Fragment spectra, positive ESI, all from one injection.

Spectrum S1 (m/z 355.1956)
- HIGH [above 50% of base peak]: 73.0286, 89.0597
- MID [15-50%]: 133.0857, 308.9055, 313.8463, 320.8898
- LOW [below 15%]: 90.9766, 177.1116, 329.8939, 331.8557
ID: Main product ions: 177.1116 C8H17O4+, 133.0857 C6H13O3+, 89.0597 C4H9O2+, 73.0286 C3H5O2+. Likely formula C15H30O9 ([M+H]+, ion C15H31O9+). Estimated probability 0.73. RT = 26 s.
Structure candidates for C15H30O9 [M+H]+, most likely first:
  O=C(O)CCOCCOCCOCCOCCOCCOCCO: 0.27
  O=COCCOCCOCCOCCOCCOCCOCCO (in silico): 0.12
  none of these: 0.61

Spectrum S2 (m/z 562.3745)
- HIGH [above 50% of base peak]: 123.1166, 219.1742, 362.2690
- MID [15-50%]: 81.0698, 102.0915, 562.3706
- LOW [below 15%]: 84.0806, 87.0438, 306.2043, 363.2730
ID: Main product ions: 362.2690 C22H36NO3+, 219.1742 C15H23O+, 123.1166 C9H15+. Ion formula probably C32H52NO7+. Estimated probability 0.61. RT = 345 s.
Structure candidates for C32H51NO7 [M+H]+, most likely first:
  CC(C)(C)c1cc(CCC(=O)OCCN2C(C)(C)CC(OC(=O)CCC(=O)O)CC2(C)C)cc(C(C)(C)C)c1O (in silico): 0.19
  none of these: 0.81

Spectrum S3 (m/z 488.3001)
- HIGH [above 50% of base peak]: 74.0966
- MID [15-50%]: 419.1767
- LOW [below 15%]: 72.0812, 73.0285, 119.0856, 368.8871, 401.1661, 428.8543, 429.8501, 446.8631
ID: Candidate ion formulas, none certain: C28H42NO6+ (48% of fragment height). Assuming C28H42NO6+: fragments: 119.0856 C9H11+, 73.0285 C3H5O2+. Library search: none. RT = 329 s

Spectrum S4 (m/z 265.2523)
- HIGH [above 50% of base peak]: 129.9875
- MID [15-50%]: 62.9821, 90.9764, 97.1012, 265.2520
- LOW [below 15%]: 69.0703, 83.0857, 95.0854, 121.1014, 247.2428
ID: Neutral losses: H2O to 247.2428. Peaks explained: 121.1014 C9H13+, 97.1012 C7H13+, 95.0854 C7H11+, 83.0857 C6H11+, 69.0703 C5H9+. Ion formula probably C18H33O+. Some main peaks are unassigned, so the spectrum may be mixed. RT = 500 s

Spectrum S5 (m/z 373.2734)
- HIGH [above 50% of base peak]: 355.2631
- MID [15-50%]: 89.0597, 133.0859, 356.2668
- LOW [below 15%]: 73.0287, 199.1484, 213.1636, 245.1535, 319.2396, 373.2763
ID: Neutral losses: H2O to 355.2631. Peaks explained: 355.2631 C24H35O2+, 245.1535 C16H21O2+, 213.1636 C16H21+, 73.0287 C3H5O2+. [M+H-2H2O]+ of C24H40O5; probably cholic acid, CC(CCC(=O)O)C1CCC2C3C(O)CC4CC(O)CCC4(C)C3CC(O)C12C or a near isomer. Class: Steroids and steroid derivatives. Estimated probability 0.72. RT = 295 s

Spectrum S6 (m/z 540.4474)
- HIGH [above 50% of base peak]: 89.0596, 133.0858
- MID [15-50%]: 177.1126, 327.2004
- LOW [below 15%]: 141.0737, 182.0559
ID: [M+NH4]+ of C28H58O8; a weak lead is CCCCCCCCCCCCCCOCCOCCOCCOCCOCCOCCOCCO or something close to it. Class: Organooxygen compounds. Estimated probability 0.60. RT = 450 s.
Structure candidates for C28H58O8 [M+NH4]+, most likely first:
  CCCCCCCCCCCCCCOCCOCCOCCOCCOCCOCCOCCO: 0.60
  none of these: 0.40

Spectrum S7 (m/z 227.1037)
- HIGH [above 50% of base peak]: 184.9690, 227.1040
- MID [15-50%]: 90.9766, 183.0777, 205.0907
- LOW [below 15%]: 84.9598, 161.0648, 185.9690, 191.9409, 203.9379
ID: No confident formula. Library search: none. RT = 155 s

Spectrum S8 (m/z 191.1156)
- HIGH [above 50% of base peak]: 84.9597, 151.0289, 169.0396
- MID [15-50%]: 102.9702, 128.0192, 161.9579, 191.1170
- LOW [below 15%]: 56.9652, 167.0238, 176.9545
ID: No confident formula. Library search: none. RT = 147 s

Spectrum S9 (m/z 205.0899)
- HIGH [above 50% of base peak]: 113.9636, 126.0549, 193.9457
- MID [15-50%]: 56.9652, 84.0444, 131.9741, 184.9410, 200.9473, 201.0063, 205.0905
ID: Ion formula C8H14NO5+; adduct and structure open. The selected precursor is its M+1 isotope peak. RT = 294 s

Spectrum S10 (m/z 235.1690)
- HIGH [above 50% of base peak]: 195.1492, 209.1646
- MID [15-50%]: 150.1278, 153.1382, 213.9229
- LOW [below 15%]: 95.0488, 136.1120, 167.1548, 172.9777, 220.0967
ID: Fragments with one fitting formula: 95.0488 C6H7O+. No confident formula. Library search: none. RT = 411 s

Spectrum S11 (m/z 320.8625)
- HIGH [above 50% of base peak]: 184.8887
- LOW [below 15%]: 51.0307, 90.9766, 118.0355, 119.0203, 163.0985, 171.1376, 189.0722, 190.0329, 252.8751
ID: Reads as inorganic or metal-containing ion. Estimated probability 0.80. RT = 448 s

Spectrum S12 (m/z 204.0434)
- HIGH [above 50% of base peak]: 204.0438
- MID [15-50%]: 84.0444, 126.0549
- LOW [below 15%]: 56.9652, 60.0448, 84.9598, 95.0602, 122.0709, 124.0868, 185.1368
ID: Ion formula probably C14H6NO+. May be an in-source fragment. RT = 134 s

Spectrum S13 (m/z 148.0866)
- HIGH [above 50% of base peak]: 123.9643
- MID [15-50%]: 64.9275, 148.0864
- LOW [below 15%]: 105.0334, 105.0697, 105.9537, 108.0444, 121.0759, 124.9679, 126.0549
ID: Ion formula probably C8H10N3+. This scan alone may not settle the call. Some main peaks are unassigned, so the spectrum may be mixed. RT = 455 s

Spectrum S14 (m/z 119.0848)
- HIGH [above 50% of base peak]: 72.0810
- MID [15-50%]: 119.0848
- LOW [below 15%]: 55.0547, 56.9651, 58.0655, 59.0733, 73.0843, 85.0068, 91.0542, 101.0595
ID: Fragments with one fitting formula: 91.0542 C7H7+, 55.0547 C4H7+. No confident formula. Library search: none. RT = 328 s

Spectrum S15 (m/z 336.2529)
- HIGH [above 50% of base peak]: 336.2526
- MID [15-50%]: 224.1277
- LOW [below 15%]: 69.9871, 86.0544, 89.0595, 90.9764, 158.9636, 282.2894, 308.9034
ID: Likely formula C20H33NO3 ([M+H]+, ion C20H34NO3+). Estimated probability 0.71. RT = 458 s

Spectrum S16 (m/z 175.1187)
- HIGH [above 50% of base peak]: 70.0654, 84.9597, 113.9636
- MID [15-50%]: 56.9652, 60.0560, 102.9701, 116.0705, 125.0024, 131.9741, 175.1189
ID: Main product ions: 116.0705 C5H10NO2+, 70.0654 C4H8N+. Ion formula C6H15N4O2+; adduct and structure open. Some main peaks are unassigned, so the spectrum may be mixed. RT = 19 s

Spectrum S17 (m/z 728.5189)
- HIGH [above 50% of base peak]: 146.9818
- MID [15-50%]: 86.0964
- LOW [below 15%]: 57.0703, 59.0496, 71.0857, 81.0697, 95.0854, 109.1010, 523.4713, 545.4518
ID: Assigned ions: 545.4518 C33H62NaO4+, 523.4713 C33H63O4+, 146.9818 C2H5NaO4P+, 95.0854 C7H11+, 86.0964 C5H12N+, 71.0857 C5H11+. Likely formula C38H76NO8P ([M+Na]+, ion C38H76NNaO8P+). Class: Glycerophospholipids. Estimated probability 0.90. RT = 499 s

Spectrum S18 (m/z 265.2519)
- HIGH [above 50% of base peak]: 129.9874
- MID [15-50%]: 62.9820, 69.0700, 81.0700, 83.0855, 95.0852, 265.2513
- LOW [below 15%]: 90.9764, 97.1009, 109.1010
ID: Fragment formulas: 83.0855 C6H11+, 81.0700 C6H9+. Ion formula probably C18H33O+. RT = 470 s

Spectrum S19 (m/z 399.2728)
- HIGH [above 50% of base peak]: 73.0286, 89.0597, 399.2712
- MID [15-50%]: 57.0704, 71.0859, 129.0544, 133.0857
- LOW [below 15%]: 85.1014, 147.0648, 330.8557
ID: Fragments with one fitting formula: 133.0857 C6H13O3+, 89.0597 C4H9O2+, 73.0286 C3H5O2+. Candidate ion formulas, none certain: C22H39O6+ (76% of fragment height). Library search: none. RT = 203 s

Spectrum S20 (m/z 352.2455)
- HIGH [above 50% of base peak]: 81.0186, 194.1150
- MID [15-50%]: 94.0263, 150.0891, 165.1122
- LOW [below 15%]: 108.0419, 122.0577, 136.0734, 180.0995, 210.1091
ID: Main product ions: 210.1091 C9H17NNaO3+, 194.1150 C9H17NNaO2+, 165.1122 C7H17O4+, 150.0891 C7H13NNaO+, 94.0263 C3H5NNaO+, 81.0186 CH5O4+. Likely formula C18H35NO4 ([M+Na]+, ion C18H35NNaO4+). Estimated probability 0.78. RT = 413 s.
Structure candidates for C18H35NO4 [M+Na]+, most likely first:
  CCCCCCCCC1OOC(CCCCCCCC(N)=O)O1 (in silico): 0.19
  none of these: 0.81

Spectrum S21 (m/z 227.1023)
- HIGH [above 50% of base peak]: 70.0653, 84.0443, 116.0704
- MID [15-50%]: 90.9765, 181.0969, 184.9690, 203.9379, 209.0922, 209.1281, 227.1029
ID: Neutral losses: H2O to 209.0922, CH2O2 to 181.0969. Assigned ions: 209.0922 C10H13N2O3+, 116.0704 C5H10NO2+, 84.0443 C4H6NO+, 70.0653 C4H8N+. Tentatively Carbidopa, CC(Cc1ccc(O)c(O)c1)(NN)C(=O)O (C10H14N2O4, [M+H]+). Class: Carboxylic acids and derivatives. Estimated probability 0.57. RT = 26 s.
Structure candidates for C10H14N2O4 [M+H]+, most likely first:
  Carbidopa, CC(Cc1ccc(O)c(O)c1)(NN)C(=O)O: 0.57
  none of these: 0.43

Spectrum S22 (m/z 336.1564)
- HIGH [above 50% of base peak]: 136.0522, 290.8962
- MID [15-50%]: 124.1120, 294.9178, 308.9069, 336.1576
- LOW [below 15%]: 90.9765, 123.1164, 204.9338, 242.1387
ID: Fragments with one fitting formula: 124.1120 C8H14N+, 123.1164 C9H15+. No confident formula. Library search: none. RT = 314 s

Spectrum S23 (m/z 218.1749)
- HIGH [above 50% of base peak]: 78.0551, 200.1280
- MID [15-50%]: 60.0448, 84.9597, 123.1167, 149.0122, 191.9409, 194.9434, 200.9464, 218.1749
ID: Ion formula probably C11H24NO3+. This scan alone may not settle the call. RT = 142 s

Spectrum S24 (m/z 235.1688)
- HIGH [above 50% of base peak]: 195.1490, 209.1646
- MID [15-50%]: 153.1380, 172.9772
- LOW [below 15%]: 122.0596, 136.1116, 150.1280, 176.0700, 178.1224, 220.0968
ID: No confident formula. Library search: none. RT = 501 s

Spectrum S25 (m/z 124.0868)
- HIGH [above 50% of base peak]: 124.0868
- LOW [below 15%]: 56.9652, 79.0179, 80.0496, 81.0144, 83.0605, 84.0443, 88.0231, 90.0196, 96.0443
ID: Fragment formulas: 83.0605 C4H7N2+, 80.0496 C5H6N+. Ion formula C6H10N3+; adduct and structure open. RT = 547 s

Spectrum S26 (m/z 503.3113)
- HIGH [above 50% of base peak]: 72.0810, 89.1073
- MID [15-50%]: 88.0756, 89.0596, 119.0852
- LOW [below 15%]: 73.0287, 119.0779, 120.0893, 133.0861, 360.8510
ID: Candidate ion formulas, none certain: C28H43N2O6+ (79% of fragment height). Assuming C28H43N2O6+: fragment formulas: 119.0852 C9H11+, 89.1073 C4H13N2+, 88.0756 C4H10NO+, 73.0287 C3H5O2+, 72.0810 C4H10N+. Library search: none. RT = 329 s

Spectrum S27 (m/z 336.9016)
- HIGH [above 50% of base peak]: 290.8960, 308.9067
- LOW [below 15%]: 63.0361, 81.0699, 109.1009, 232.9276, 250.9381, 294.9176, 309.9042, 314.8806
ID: Reads as inorganic or metal-containing ion. Estimated probability 0.80. RT = 362 s

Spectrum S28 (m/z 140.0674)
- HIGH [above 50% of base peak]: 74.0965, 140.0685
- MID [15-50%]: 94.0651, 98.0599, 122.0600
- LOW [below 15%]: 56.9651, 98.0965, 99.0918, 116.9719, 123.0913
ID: Fragments with one fitting formula: 98.0599 C5H8NO+. No confident formula. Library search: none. RT = 512 s

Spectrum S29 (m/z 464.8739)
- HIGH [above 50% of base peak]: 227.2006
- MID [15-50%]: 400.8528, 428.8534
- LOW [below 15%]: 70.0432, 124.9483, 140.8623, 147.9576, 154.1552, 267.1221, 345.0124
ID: Reads as inorganic or metal-containing ion. Estimated probability 0.80. RT = 236 s

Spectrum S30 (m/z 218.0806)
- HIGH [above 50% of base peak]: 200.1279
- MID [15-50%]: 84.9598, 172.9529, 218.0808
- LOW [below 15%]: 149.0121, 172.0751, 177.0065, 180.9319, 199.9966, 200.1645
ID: Ion formula probably C12H12NO3+. May be an in-source fragment. RT = 304 s

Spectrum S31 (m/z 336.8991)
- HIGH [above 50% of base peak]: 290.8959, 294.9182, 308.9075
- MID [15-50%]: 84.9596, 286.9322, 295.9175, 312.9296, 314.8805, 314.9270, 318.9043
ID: Reads as inorganic or metal-containing ion. Estimated probability 0.80. RT = 120 s

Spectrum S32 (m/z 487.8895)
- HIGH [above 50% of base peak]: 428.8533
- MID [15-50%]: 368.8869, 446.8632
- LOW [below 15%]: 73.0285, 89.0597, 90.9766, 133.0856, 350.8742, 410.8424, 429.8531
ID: Reads as inorganic or metal-containing ion. Estimated probability 0.80. RT = 223 s

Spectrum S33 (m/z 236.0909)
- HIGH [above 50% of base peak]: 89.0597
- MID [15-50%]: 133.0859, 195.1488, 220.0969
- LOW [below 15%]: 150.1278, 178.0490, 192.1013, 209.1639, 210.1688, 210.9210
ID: Neutral losses: CO2 to 192.1013. Candidate ion formulas, none certain: C12H14NO4+ (63% of fragment height). The first would be C12H13NO4 as [M+H]+. Assuming C12H14NO4+: fragments: 192.1013 C11H14NO2+, 178.0490 C9H8NO3+, 89.0597 C4H9O2+. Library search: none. RT = 503 s

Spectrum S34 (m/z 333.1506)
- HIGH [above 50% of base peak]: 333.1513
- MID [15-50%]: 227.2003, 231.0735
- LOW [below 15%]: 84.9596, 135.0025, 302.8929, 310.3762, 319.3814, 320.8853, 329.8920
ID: No confident formula. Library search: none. RT = 30 s

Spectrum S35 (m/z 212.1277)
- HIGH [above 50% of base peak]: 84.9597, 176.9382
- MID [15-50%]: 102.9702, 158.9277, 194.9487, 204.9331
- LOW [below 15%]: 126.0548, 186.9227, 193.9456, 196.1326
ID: Ion formula probably C11H18NO3+. This scan alone may not settle the call. Some main peaks are unassigned, so the spectrum may be mixed. RT = 286 s

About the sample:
Mass spectrometer: Q Exactive
Study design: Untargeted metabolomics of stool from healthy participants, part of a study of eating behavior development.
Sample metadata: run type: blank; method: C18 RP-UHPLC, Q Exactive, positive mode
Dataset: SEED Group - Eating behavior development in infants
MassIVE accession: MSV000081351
